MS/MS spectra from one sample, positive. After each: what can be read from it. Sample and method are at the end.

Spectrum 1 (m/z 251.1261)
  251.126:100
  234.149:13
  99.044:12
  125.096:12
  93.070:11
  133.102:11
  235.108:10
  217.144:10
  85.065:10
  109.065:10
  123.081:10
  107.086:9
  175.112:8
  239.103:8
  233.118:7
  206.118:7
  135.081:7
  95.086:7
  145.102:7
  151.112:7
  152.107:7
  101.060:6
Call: Ion C12H20NaO4+, likely [M+Na]+ of C12H20O4; structure open. Another ion of the same compound would help confirm this. Confidence 0.92. Observed at 2.7 min.
Peaks:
85.065: C5H9O+
93.070: C7H9+
95.086: C7H11+
99.044: C5H7O2+
101.060: C5H9O2+
107.086: C8H11+
109.065: C7H9O+
123.081: C8H11O+
125.096: C8H13O+
133.102: C10H13+
135.081: C9H11O+
145.102: C11H13+
151.112: C10H15O+
175.112: C12H15O+ loss of H5NaO3
251.126: C12H20NaO4+ precursor

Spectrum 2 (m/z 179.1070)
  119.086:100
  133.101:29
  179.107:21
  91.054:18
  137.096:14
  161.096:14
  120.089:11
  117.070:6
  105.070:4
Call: Ion C11H15O2+, likely [M+H]+ of C11H14O2; structure open. Confidence 0.78. Observed at 2.7 min.
Peaks:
91.054: C7H7+ loss of C4H8O2
105.070: C8H9+ loss of C3H6O2
117.070: C9H9+ loss of C2H6O2
119.086: C9H11+ loss of C2H4O2
133.101: C10H13+ loss of CH2O2
137.096: C9H13O+ loss of C2H2O
161.096: C11H13O+ loss of H2O
179.107: C11H15O2+ precursor

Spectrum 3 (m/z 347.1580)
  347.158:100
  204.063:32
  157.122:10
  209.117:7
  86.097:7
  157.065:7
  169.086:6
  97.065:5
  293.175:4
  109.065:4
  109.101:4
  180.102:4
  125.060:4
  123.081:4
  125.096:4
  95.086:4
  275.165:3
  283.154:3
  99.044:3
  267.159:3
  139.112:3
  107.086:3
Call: Ion formula probably C16H24N2NaO5+. Another ion of the same compound would help confirm this. Confidence 0.52. Observed at 2.7 min.
Peaks:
86.097: C5H12N+
95.086: C7H11+
97.065: C6H9O+
99.044: C5H7O2+
107.086: C8H11+
109.065: C7H9O+
109.101: C8H13+
123.081: C8H11O+
125.060: C7H9O2+
125.096: C8H13O+
139.112: C9H15O+
157.065: C11H9O+
157.122: C9H17O2+
169.086: C9H13O3+
180.102: C10H14NO2+
204.063: C9H11NNaO3+
209.117: C12H17O3+
267.159: C15H23O4+ loss of CHN2NaO
283.154: C15H23O5+ loss of CHN2Na
347.158: C16H24N2NaO5+ precursor

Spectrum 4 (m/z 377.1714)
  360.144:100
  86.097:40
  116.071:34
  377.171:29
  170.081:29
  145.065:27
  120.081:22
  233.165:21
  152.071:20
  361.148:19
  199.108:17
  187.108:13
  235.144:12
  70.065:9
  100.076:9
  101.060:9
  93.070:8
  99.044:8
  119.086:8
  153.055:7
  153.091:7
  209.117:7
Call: Ion formula probably C19H25N2O6+. Confidence 0.59. Observed at 2.7 min.
Peaks:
70.065: C4H8N+
86.097: C5H12N+
93.070: C7H9+
99.044: C5H7O2+
100.076: C5H10NO+
101.060: C5H9O2+
116.071: C5H10NO2+
119.086: C9H11+
120.081: C8H10N+
145.065: C10H9O+
152.071: C8H10NO2+
153.055: C8H9O3+
153.091: C9H13O2+
170.081: C8H12NO3+
187.108: C8H15N2O3+
199.108: C9H15N2O3+
209.117: C12H17O3+
233.165: C14H21N2O+
235.144: C13H19N2O2+
360.144: C19H22NO6+ loss of NH3
377.171: C19H25N2O6+ precursor
Possible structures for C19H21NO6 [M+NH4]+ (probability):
CCOC(=O)C1CCN(Cc2cc(=O)oc3cc4c(cc23)OCO4)CC1 0.20
none of these 0.80

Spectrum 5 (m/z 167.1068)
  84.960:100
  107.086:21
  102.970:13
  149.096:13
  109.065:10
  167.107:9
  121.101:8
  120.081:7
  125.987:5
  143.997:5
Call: Ion C10H15O2+, likely [M+H]+ of C10H14O2; structure open. Some main peaks are unassigned, so the spectrum may be mixed. Observed at 2.7 min.

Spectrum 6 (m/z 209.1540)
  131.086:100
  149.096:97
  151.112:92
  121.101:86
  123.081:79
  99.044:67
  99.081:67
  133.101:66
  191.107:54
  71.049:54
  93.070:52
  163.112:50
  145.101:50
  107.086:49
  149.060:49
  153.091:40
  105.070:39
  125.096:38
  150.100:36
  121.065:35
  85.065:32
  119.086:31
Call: Neutral losses: C2H6O to 163.112, C4H8 to 153.091. Ranked ion formulas (unconfirmed): C13H21O2+ 0.90. Assuming C13H21O2+: assigned ions: 163.112 C11H15O+, 153.091 C9H13O2+, 151.112 C10H15O+, 149.096 C10H13O+, 145.101 C11H13+, 133.101 C10H13+, 131.086 C10H11+, 125.096 C8H13O+, 123.081 C8H11O+, 121.101 C9H13+, 121.065 C8H9O+, 119.086 C9H11+, 107.086 C8H11+, 105.070 C8H9+, 99.081 C6H11O+, 99.044 C5H7O2+, 93.070 C7H9+, 85.065 C5H9O+, 71.049 C4H7O+. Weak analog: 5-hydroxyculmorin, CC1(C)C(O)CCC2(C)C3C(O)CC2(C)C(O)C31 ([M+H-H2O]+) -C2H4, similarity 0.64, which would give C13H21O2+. Observed at 2.7 min.

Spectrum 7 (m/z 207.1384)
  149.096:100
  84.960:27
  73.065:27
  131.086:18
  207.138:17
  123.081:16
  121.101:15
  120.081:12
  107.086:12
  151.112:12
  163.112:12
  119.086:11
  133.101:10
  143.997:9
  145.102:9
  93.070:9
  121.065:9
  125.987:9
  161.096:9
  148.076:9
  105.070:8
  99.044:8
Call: Ranked ion formulas (unconfirmed): C13H19O2+ 0.86. Assuming C13H19O2+: fragments: 163.112 C11H15O+, 161.096 C11H13O+, 151.112 C10H15O+, 149.096 C10H13O+, 145.102 C11H13+, 133.101 C10H13+, 131.086 C10H11+, 123.081 C8H11O+, 121.101 C9H13+, 121.065 C8H9O+, 119.086 C9H11+, 107.086 C8H11+, 105.070 C8H9+, 99.044 C5H7O2+, 93.070 C7H9+, 73.065 C4H9O+. Observed at 2.8 min.

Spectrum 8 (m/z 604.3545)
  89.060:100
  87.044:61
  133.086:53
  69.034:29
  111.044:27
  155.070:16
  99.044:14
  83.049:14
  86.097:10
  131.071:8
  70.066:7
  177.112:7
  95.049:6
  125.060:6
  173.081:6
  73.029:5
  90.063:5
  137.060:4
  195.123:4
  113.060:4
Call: Ion C26H54NO14+, likely [M+NH4]+ of C26H50O14; structure open. Confidence 0.89. Observed at 2.8 min.
Peaks:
69.034: C4H5O+
73.029: C3H5O2+
83.049: C5H7O+
87.044: C4H7O2+
89.060: C4H9O2+
95.049: C6H7O+
99.044: C5H7O2+
111.044: C6H7O2+
113.060: C6H9O2+
125.060: C7H9O2+
131.071: C6H11O3+
133.086: C6H13O3+
137.060: C8H9O2+
155.070: C8H11O3+
173.081: C8H13O4+
177.112: C8H17O4+
195.123: C8H19O5+
Possible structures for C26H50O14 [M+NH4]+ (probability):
OCCOCCOCCOCCOCCOC1COC2C(OCCOCCOCCOCCOCCO)COC12 (in silico) 0.11
OCCOCCOCCOCCOCCOCCOC1COC2C(OCCOCCOCCOCCO)COC12 (in silico) 0.04
none of these 0.85

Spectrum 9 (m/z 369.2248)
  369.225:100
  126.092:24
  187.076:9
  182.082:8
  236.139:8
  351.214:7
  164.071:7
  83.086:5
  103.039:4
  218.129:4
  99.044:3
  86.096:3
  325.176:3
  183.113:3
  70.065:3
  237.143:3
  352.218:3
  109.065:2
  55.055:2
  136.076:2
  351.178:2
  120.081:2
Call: Neutral losses: H2O to 351.214. Small ions: 136.076 C8H10NO+, 126.092 C7H12NO+, 120.081 C8H10N+, 109.065 C7H9O+, 103.039 C4H7O3+, 99.044 C5H7O2+, 86.096 C5H12N+, 83.086 C6H11+, 70.065 C4H8N+, 55.055 C4H7+. Observed at 2.8 min.

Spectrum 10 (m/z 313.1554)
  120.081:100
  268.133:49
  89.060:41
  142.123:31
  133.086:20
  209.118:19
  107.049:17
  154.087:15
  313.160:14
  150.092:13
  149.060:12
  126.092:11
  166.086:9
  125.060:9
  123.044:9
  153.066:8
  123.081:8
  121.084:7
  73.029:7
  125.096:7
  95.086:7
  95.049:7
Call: Neutral losses: CH3NO to 268.133. Small ions: 154.087 C8H12NO2+, 153.066 C7H9N2O2+, 150.092 C9H12NO+, 142.123 C8H16NO+, 133.086 C6H13O3+, 126.092 C7H12NO+, 125.096 C8H13O+, 125.060 C7H9O2+, 123.081 C8H11O+, 123.044 C7H7O2+, 120.081 C8H10N+, 107.049 C7H7O+, 95.086 C7H11+, 95.049 C6H7O+, 89.060 C4H9O2+, 73.029 C3H5O2+. Commonly read as 133.086 (polyethylene glycol unit), 120.081 (phenylalanine immonium), 89.060 (polyethylene glycol unit), though other structures fit. Observed at 2.8 min.

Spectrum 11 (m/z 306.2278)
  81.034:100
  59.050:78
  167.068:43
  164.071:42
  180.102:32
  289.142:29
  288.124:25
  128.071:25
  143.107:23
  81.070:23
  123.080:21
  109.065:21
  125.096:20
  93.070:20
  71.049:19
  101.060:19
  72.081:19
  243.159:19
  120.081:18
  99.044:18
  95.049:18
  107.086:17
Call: Ion formula probably C15H32NO5+. Confidence 0.56. Observed at 2.8 min.
Peaks:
59.050: C3H7O+
71.049: C4H7O+
81.034: C5H5O+
81.070: C6H9+
93.070: C7H9+
95.049: C6H7O+
99.044: C5H7O2+
101.060: C5H9O2+
107.086: C8H11+
109.065: C7H9O+
123.080: C8H11O+
125.096: C8H13O+
143.107: C8H15O2+
243.159: C13H23O4+ loss of C2H9NO

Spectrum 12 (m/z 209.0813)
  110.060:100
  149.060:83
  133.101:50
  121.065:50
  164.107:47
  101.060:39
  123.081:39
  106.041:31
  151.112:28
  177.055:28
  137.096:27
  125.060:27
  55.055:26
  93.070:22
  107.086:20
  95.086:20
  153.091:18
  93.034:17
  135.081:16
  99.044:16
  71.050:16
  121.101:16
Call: Neutral losses: CH4O to 177.055, C2H4O2 to 149.060, C2H2O3 to 135.081, C3H2O3 to 123.081. Small ions: 137.096 C9H13O+, 135.081 C9H11O+, 133.101 C10H13+, 125.060 C7H9O2+, 123.081 C8H11O+, 121.101 C9H13+, 121.065 C8H9O+, 107.086 C8H11+, 101.060 C5H9O2+, 99.044 C5H7O2+, 95.086 C7H11+, 93.070 C7H9+, 93.034 C6H5O+, 71.050 C4H7O+, 55.055 C4H7+. Observed at 2.8 min.

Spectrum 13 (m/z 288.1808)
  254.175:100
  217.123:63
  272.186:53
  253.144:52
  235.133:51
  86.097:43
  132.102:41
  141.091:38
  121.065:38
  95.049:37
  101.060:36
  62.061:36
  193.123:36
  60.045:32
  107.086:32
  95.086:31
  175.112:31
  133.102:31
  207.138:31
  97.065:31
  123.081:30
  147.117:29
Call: The ion is C14H26NO5+. Confidence 1.00. Observed at 2.8 min.
Peaks:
95.049: C6H7O+
95.086: C7H11+
97.065: C6H9O+
101.060: C5H9O2+
107.086: C8H11+
121.065: C8H9O+
123.081: C8H11O+
133.102: C10H13+
141.091: C8H13O2+
147.117: C11H15+
175.112: C12H15O+
193.123: C12H17O2+ loss of C2H9NO3
207.138: C13H19O2+ loss of CH7NO3
217.123: C14H17O2+ loss of H9NO3
235.133: C14H19O3+ loss of 2 H2O + NH3
253.144: C14H21O4+ loss of H2O + NH3

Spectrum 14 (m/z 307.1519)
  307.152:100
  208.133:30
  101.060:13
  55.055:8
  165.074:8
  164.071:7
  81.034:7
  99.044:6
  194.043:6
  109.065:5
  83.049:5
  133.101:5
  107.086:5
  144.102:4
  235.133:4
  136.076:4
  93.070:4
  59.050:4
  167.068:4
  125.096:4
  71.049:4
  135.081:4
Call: Ion C15H24NaO5+, likely [M+Na]+ of C15H24O5; structure open. Confidence 0.72. Observed at 2.8 min.
Peaks:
55.055: C4H7+
59.050: C3H7O+
71.049: C4H7O+
81.034: C5H5O+
83.049: C5H7O+
93.070: C7H9+
99.044: C5H7O2+
101.060: C5H9O2+
107.086: C8H11+
109.065: C7H9O+
125.096: C8H13O+
133.101: C10H13+
135.081: C9H11O+
167.068: C7H12NaO3+
235.133: C14H19O3+ loss of CH5NaO2
307.152: C15H24NaO5+ precursor

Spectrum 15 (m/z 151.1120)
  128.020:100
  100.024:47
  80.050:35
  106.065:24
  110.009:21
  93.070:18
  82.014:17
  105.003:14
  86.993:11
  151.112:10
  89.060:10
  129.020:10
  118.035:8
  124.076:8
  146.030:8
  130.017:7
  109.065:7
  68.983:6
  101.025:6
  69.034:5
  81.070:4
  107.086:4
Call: The ion is C10H15O+. Some main peaks are unassigned, so the spectrum may be mixed. Observed at 2.9 min.

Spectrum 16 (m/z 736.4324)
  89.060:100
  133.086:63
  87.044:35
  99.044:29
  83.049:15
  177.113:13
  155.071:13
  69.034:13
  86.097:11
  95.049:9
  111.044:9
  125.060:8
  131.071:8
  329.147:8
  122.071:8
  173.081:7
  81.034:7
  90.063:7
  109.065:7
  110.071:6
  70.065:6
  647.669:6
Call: Ion C32H66NO17+, likely [M+NH4]+ of C32H62O17; structure open. Confidence 0.84. Observed at 2.9 min.
Peaks:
69.034: C4H5O+
81.034: C5H5O+
83.049: C5H7O+
87.044: C4H7O2+
89.060: C4H9O2+
95.049: C6H7O+
99.044: C5H7O2+
109.065: C7H9O+
111.044: C6H7O2+
125.060: C7H9O2+
131.071: C6H11O3+
133.086: C6H13O3+
155.071: C8H11O3+
173.081: C8H13O4+
177.113: C8H17O4+
Possible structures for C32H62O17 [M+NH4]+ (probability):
OCCOCCOCCOCCOCCOCCOCCOC1COC2C(OCCOCCOCCOCCOCCOCCO)COC12 (in silico) 0.12
none of these 0.88

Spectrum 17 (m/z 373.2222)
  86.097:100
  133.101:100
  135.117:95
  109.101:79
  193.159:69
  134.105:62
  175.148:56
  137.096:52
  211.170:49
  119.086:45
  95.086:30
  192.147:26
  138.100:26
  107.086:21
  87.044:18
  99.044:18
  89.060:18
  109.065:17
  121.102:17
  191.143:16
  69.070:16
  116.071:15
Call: Neutral losses: C6H10O5 to 211.170, C6H12O6 to 193.159. Small ions: 137.096 C9H13O+, 135.117 C10H15+, 133.101 C10H13+, 121.102 C9H13+, 119.086 C9H11+, 116.071 C5H10NO2+, 109.101 C8H13+, 109.065 C7H9O+, 107.086 C8H11+, 99.044 C5H7O2+, 95.086 C7H11+, 89.060 C4H9O2+, 87.044 C4H7O2+, 86.097 C5H12N+, 69.070 C5H9+. Commonly read as 89.060 (polyethylene glycol unit), 86.097 (leucine or isoleucine immonium), though other structures fit. Observed at 2.9 min.

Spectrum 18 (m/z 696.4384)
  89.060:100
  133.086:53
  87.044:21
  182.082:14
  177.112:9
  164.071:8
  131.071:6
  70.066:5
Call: Likely HO-PEG15-OH, OCCOCCOCCOCCOCCOCCOCCOCCOCCOCCOCCOCCOCCOCCOCCO (C30H62O16, [M+NH4]+). Likely class: Organooxygen compounds. Confidence 0.87. Observed at 2.9 min.
Peaks:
87.044: C4H7O2+
89.060: C4H9O2+ (*CCOCCO)
131.071: C6H11O3+
133.086: C6H13O3+ (*CCOCCOCCO)
164.071: C9H10NO2+
177.112: C8H17O4+ (*CCOCCOCCOCCO)
182.082: C9H12NO3+
Possible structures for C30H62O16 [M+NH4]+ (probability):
HO-PEG15-OH, OCCOCCOCCOCCOCCOCCOCCOCCOCCOCCOCCOCCOCCOCCOCCO 0.87
none of these 0.13

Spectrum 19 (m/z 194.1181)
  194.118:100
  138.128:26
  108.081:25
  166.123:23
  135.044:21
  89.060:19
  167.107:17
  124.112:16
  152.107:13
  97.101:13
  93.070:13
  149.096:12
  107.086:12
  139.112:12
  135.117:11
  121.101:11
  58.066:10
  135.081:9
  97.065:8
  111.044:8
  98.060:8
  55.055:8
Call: Ion formula probably C11H16NO2+. A better scan would help confirm this. Confidence 0.87. Observed at 2.9 min.
Peaks:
55.055: C4H7+
58.066: C3H8N+
93.070: C7H9+
97.065: C6H9O+ loss of C5H7NO
97.101: C7H13+ loss of C4H3NO2
98.060: C5H8NO+ loss of C6H8O
107.086: C8H11+ loss of C3H5NO2
108.081: C7H10N+ loss of C4H6O2
111.044: C6H7O2+ loss of C5H9N
121.101: C9H13+ loss of C2H3NO2
124.112: C8H14N+ loss of C3H2O2
135.044: C8H7O2+ loss of C3H9N
135.081: C9H11O+ loss of C2H5NO
135.117: C10H15+ loss of CHNO2
138.128: C9H16N+ loss of C2O2
139.112: C9H15O+ loss of C2HNO
149.096: C10H13O+ loss of CH3NO
152.107: C9H14NO+ loss of C2H2O
166.123: C10H16NO+ loss of CO
167.107: C10H15O2+ loss of HCN
194.118: C11H16NO2+ precursor

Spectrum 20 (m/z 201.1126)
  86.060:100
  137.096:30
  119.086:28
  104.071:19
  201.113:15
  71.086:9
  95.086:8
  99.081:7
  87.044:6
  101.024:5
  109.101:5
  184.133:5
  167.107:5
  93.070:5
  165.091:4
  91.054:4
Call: Ion C10H17O4+, likely [M+H]+ of C10H16O4; structure open. Some main peaks are unassigned, so the spectrum may be mixed. Observed at 2.9 min.

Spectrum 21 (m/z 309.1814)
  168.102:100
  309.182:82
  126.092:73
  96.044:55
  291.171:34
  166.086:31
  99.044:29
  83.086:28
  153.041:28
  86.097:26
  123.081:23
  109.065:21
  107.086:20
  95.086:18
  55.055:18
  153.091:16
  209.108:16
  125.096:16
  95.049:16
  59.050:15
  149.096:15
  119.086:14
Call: Ion C16H25N2O4+, likely [M+H]+ of C16H24N2O4; structure open. A better scan would help confirm this. Confidence 0.73. Observed at 3.0 min.
Peaks:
55.055: C4H7+
59.050: C3H7O+
83.086: C6H11+
86.097: C5H12N+
95.049: C6H7O+
95.086: C7H11+
96.044: C5H6NO+
99.044: C5H7O2+
107.086: C8H11+
109.065: C7H9O+
119.086: C9H11+
123.081: C8H11O+
125.096: C8H13O+
126.092: C7H12NO+
149.096: C10H13O+
153.091: C9H13O2+
166.086: C9H12NO2+
168.102: C9H14NO2+
209.108: C14H13N2+
291.171: C16H23N2O3+ loss of H2O
309.182: C16H25N2O4+ precursor

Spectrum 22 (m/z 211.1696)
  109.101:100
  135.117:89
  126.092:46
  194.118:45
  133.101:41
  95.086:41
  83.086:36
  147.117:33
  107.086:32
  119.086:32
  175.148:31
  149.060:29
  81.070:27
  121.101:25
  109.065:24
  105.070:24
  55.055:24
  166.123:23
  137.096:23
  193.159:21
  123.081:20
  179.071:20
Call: Ion C13H23O2+, likely [M+H]+ of C13H22O2; structure open. Confidence 0.79. Observed at 3.0 min.
Peaks:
55.055: C4H7+
81.070: C6H9+
83.086: C6H11+
95.086: C7H11+
105.070: C8H9+
107.086: C8H11+
109.065: C7H9O+
109.101: C8H13+
121.101: C9H13+ loss of C4H10O2
123.081: C8H11O+ loss of C5H12O
133.101: C10H13+ loss of C3H10O2
135.117: C10H15+ loss of C3H8O2
137.096: C9H13O+ loss of C4H10O
147.117: C11H15+ loss of C2H8O2
175.148: C13H19+ loss of 2 H2O
193.159: C13H21O+ loss of H2O

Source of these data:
Species: Homo sapiens
Mass spectrometer: Q Exactive
Study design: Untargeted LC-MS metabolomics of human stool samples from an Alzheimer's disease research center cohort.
Run details: material: stool
Dataset: U19 Stanford ADRC Samples
Keywords: metabolomics, stool samples
